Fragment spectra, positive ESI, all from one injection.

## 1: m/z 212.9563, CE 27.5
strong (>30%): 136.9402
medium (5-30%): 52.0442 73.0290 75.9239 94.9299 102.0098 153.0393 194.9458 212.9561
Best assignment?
Likely inorganic or metal-containing ion. Estimated probability 0.65.

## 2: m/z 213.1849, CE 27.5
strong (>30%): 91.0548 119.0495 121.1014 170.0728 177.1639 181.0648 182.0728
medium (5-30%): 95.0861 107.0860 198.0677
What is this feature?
Ion formula probably C13H25O2+. This spectrum alone may not be enough to confirm it.

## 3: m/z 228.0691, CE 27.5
strong (>30%): 86.0971 107.0496 [C7H7O+]
medium (5-30%): 56.9657 70.0659 [C4H8N+] 84.0814 [C5H10N+] 98.9757 122.0272 [C3H8NO2S+] 129.1026 141.1024 155.1181
What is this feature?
Likely formula C10H13NO3S ([M+H]+, ion C10H14NO3S+). Estimated probability 0.82.

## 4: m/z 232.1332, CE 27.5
strong (>30%): 107.0496 [C7H7O+] 126.0916 [C7H12NO+]
medium (5-30%): 232.1334 [C14H18NO2+ (precursor)]
What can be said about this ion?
Likely formula C14H17NO2 ([M+H]+, ion C14H18NO2+). Estimated probability 0.90.

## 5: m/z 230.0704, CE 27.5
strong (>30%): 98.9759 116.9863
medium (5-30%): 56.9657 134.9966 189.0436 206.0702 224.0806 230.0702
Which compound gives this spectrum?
Likely calcium adduct ion: CaC8H16NO4+. Estimated probability 0.90.

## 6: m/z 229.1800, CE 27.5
strong (>30%): 55.0551 [C4H7+] 67.0551 [C5H7+] 83.0498 [C5H7O+] 83.0862 [C6H11+] 107.0860 [C8H11+] 109.1016 [C8H13+] 123.1171 [C9H15+] 169.1225 [C10H17O2+] 211.1693 [C13H23O2+] 229.1777
Which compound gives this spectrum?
Likely formula C13H24O3 ([M+H]+, ion C13H25O3+). Estimated probability 0.86.

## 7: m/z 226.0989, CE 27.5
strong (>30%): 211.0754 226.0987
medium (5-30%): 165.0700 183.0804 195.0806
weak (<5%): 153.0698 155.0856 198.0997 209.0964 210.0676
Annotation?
Likely calcium adduct ion: CaC9H18N2O2+. Estimated probability 0.78.

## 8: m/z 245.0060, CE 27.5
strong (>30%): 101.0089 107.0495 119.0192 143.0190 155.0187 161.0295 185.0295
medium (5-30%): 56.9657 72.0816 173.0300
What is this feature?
Not annotated.

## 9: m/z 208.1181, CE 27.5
strong (>30%): 57.0708 [C4H9+] 85.0655 [C5H9O+] 91.0550 [C7H7+] 145.0862 [C7H13O3+]
medium (5-30%): 81.0704 [C6H9+] 92.0582 93.0706 [C7H9+] 121.0655 149.0599 203.0592
Which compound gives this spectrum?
Ion formula probably C8H18NO5+. Estimated probability 0.83.

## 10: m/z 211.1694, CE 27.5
strong (>30%): 81.0706 [C6H9+] 95.0861 [C7H11+] 109.1016 [C8H13+] 123.1170 [C9H15+] 135.1169 [C10H15+] 175.1482 [C13H19+] 211.1692 [C13H23O2+ (precursor)]
medium (5-30%): 69.0707 [C5H9+] 93.0705 [C7H9+] 107.0860 [C8H11+]
Best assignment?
Likely formula C13H22O2 ([M+H]+, ion C13H23O2+). Estimated probability 0.79.

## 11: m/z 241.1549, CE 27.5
strong (>30%): 241.1548 [C12H21N2O3+ (precursor)]
medium (5-30%): 58.0660 [C3H8N+] 84.0815 [C5H10N+] 98.9759 196.0970 [C10H14NO3+]
weak (<5%): 56.9656 70.0659 [C4H8N+] 116.9864 128.1072 [C7H14NO+] 219.0184
Best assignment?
Ion formula probably C12H21N2O3+. Estimated probability 0.59.

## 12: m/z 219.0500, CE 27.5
strong (>30%): 71.0135 [C3H3O2+] 75.0448 [C3H7O2+] 103.0394 [C4H7O3+] 159.0290 [C6H7O5+]
medium (5-30%): 61.0293 [C2H5O2+] 87.0447 [C4H7O2+] 89.0238 [C3H5O3+] 131.0340 [C5H7O4+] 187.0238 [C7H7O6+] 219.0490 [C8H11O7+ (precursor)]
Which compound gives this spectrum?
Likely formula C8H10O7 ([M+H]+, ion C8H11O7+). Estimated probability 0.74.

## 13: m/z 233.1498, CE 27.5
strong (>30%): 56.9657 84.0815 [C5H10N+] 86.0971 [C5H12N+] 98.9759
medium (5-30%): 98.0970 [C6H12N+] 100.9915 107.0496 [C7H7O+] 116.9863 119.0192 190.9864
What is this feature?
Ion formula probably C10H21N2O4+. Likely class: Carboxylic acids and derivatives. Estimated probability 0.86.

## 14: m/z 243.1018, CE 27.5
strong (>30%): 91.0548 [C7H7+] 121.0651 [C8H9O+] 243.1018 [C15H15O3+ (precursor)]
medium (5-30%): 105.0704 [C8H9+] 107.0496 [C7H7O+] 119.0495 [C8H7O+] 133.0650 [C9H9O+] 149.0598 [C9H9O2+] 165.0700 [C13H9+] 211.0759 [C14H11O2+]
Which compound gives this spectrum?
[M+H]+ of C15H14O3; probably Pinostilbene, COc1cc(O)cc(C=Cc2ccc(O)cc2)c1 or a near isomer. Likely class: Stilbenes. Estimated probability 0.77.
Structure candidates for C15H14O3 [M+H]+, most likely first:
  36% Pinostilbene, COc1cc(O)cc(C=Cc2ccc(O)cc2)c1
  11% 3-[2-(2-hydroxyphenyl)ethenyl]-5-methoxyphenol, COc1cc(O)cc(C=Cc2ccccc2O)c1
  5% Desoxyrhapontigenin, COc1ccc(C=Cc2cc(O)cc(O)c2)cc1
  3% 3-[(E)-2-(3-hydroxyphenyl)ethenyl]-5-methoxyphenol, COc1cc(O)cc(C=Cc2cccc(O)c2)c1
  45% not listed

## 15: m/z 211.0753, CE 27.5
strong (>30%): 165.0701 [C13H9+] 183.0806 [C13H11O+] 211.0755 [C14H11O2+ (precursor)]
medium (5-30%): 141.0699 [C11H9+] 153.0701 [C12H9+] 155.0857 [C12H11+] 168.0572
weak (<5%): 55.0188 [C3H3O+] 115.0544 193.0647 [C14H9O+]
Annotation?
Likely formula C14H10O2 ([M+H]+, ion C14H11O2+). Estimated probability 0.82.

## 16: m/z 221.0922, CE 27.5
strong (>30%): 130.0653 [C9H8N+] 132.0446 [C8H6NO+] 158.0602 [C10H8NO+] 175.0869 [C10H11N2O+]
medium (5-30%): 157.0762 [C10H9N2+] 221.0943 [C11H13N2O3+ (precursor)]
weak (<5%): 91.0549 94.0658 [C6H8N+] 107.0496 [C7H7O+]
Which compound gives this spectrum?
Tentatively Oxindolylalanine, NC(CC1C(=O)Nc2ccccc21)C(=O)O (C11H12N2O3, [M+H]+). Estimated probability 0.63.
Structure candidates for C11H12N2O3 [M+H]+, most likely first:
  63% Oxindolylalanine, NC(CC1C(=O)Nc2ccccc21)C(=O)O
  4% O=C(O)C1CC2c3ccccc3NOC2N1
  4% 2-(3-amino-2-oxo-3,4-dihydro-1H-quinolin-4-yl)acetic acid, NC1C(=O)Nc2ccccc2C1CC(=O)O
  3% O=C(O)C1CC2(O)c3ccccc3NC2N1
  26% not listed

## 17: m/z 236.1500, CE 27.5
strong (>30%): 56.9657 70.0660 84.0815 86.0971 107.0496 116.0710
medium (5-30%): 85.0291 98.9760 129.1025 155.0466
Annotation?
Small ions: 129.1025 C6H13N2O+, 116.0710 C5H10NO2+, 86.0971 C5H12N+, 84.0815 C5H10N+. Commonly read as 86.0971 (leucine or isoleucine immonium), 84.0815 (lysine or pipecolate immonium), though other structures fit. Tentative formulas, best first: C10H22NO5+, score 0.24.

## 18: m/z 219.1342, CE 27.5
strong (>30%): 86.0971 [C5H12N+] 98.9759
medium (5-30%): 56.9657 110.9758 116.9863 158.9966 177.0074
weak (<5%): 115.0069 128.9860 177.0431
What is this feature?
Likely formula C9H18N2O4 ([M+H]+, ion C9H19N2O4+). Likely class: Carboxylic acids and derivatives. Estimated probability 0.86.

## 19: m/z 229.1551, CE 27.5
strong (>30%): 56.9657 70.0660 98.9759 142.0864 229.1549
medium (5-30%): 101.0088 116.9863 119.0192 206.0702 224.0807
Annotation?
Composition C11H21N2O3+; not identified further. Much of the strong signal is not assigned to this ion.

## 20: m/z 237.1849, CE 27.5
strong (>30%): 71.0499 [C4H7O+] 81.0706 [C6H9+] 93.0705 [C7H9+] 105.0703 [C8H9+] 109.1017 [C8H13+] 127.1119 [C8H15O+] 133.1013 [C10H13+] 151.1118 [C10H15O+] 161.0599 193.0496
Best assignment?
Composition C15H25O2+; not identified further. Estimated probability 1.00.

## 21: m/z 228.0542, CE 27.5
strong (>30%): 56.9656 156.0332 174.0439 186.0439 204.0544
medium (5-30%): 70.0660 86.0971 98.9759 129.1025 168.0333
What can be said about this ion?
Likely calcium adduct ion: CaC8H14NO4+. Estimated probability 0.89.

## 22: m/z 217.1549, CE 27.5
strong (>30%): 72.0816 [C4H10N+]
medium (5-30%): 55.0551 [C4H7+] 83.0499 [C5H7O+] 98.9759 110.9757 111.0445 [C6H7O2+] 128.9861 155.0703 173.0810 202.0262
Which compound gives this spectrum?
Likely formula C10H20N2O3 ([M+H]+, ion C10H21N2O3+). Likely class: Carboxylic acids and derivatives. Estimated probability 0.83.
Structure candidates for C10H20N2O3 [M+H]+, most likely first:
  20% Valylvaline, CC(C)C(N)C(=O)NC(C(=O)O)C(C)C
  4% 2-(2-aminopentanoylamino)-3-methylbutanoic acid, CCCC(N)C(=O)NC(C(=O)O)C(C)C
  76% not listed

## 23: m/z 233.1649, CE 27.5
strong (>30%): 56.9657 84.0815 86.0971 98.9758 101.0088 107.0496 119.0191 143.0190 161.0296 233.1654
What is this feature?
Likely formula C14H20N2O ([M+H]+, ion C14H21N2O+). Much of the strong signal is not assigned to this ion.

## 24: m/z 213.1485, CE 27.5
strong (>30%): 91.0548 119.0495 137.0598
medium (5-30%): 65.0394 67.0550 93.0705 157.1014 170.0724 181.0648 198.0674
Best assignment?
Ion formula probably C12H21O3+. This spectrum alone may not be enough to confirm it.

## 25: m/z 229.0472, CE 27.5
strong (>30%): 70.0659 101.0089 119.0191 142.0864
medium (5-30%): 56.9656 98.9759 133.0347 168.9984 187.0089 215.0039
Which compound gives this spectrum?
Unassigned.

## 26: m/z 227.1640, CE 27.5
strong (>30%): 71.0500 [C4H7O+] 81.0706 [C6H9+]
medium (5-30%): 55.0552 [C4H7+] 67.0551 [C5H7+] 79.0550 [C6H7+] 91.0549 [C7H7+] 93.0704 [C7H9+] 95.0861 [C7H11+] 100.1127 135.1171 [C10H15+]
Identity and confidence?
Tentatively the lipid FA 12:2;O methyl ester (C13H22O3, [M+H]+). Estimated probability 0.58.

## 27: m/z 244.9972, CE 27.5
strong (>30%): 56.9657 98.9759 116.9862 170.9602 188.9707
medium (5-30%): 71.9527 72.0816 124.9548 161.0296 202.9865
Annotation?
Likely calcium adduct ion: CaC7H9O7+. Estimated probability 0.56.

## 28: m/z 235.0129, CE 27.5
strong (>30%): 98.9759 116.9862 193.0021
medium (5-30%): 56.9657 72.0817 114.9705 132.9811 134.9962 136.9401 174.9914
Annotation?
Neutral losses: C2H2O to 193.0021, C2H4O2 to 174.9914.

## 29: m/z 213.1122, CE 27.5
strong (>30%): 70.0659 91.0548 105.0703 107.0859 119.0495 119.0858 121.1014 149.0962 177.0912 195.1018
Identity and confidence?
Neutral losses: H2O to 195.1018, 2 H2O to 177.0912, CH2O2 + H2O to 149.0962. Small ions: 149.0962 C10H13O+, 121.1014 C9H13+, 119.0858 C9H11+, 107.0859 C8H11+, 105.0703 C8H9+, 91.0548 C7H7+. Commonly read as 91.0548 (benzyl or tropylium), though other structures fit.

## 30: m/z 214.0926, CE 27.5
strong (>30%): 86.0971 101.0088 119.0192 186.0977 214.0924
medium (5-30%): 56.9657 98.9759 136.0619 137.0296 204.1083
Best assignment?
Neutral losses: CO to 186.0977. Small ions: 136.0619 C5H6N5+. Commonly read as 136.0619 (protonated adenine), though other structures fit.

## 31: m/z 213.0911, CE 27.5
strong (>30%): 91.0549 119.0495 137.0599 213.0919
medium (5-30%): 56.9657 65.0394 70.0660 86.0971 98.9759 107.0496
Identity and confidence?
Small ions: 107.0496 C7H7O+, 91.0549 C7H7+, 86.0971 C5H12N+. Commonly read as 91.0549 (benzyl or tropylium), though other structures fit.

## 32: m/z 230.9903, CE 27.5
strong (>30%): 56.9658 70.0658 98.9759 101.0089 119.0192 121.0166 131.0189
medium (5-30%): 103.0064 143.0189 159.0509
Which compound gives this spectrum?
Not annotated.

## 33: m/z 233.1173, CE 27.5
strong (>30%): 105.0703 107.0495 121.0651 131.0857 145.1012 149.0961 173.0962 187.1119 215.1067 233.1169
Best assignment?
Neutral losses: H2O to 215.1067, CH2O2 to 187.1119, C2H4O2 to 173.0962. Small ions: 173.0962 C12H13O+, 149.0961 C10H13O+, 145.1012 C11H13+, 131.0857 C10H11+, 121.0651 C8H9O+, 107.0495 C7H7O+, 105.0703 C8H9+.

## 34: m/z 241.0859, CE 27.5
strong (>30%): 181.0649 [C13H9O+] 209.0598 [C14H9O2+] 226.0624 [C14H10O3+•] 241.0860 [C15H13O3+ (precursor)]
medium (5-30%): 152.0623 153.0701 [C12H9+] 198.0673 [C13H10O2+•] 208.0520 210.0671 223.0752 [C15H11O2+]
Which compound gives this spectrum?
Likely formula C15H12O3 ([M+H]+, ion C15H13O3+). Estimated probability 0.82.
Structure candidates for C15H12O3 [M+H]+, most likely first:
  16% Plicatol B, COc1cc(O)cc2ccc3cccc(O)c3c12
  3% flavanthrinin, COc1cc(O)cc2ccc3cc(O)ccc3c12
  81% not listed

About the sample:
Species named by the depositors: Bletilla striata
Acquired on: Q Exactive
Project: Reference metabolome of Bletilla striata, several tissues, redundant spectra removed
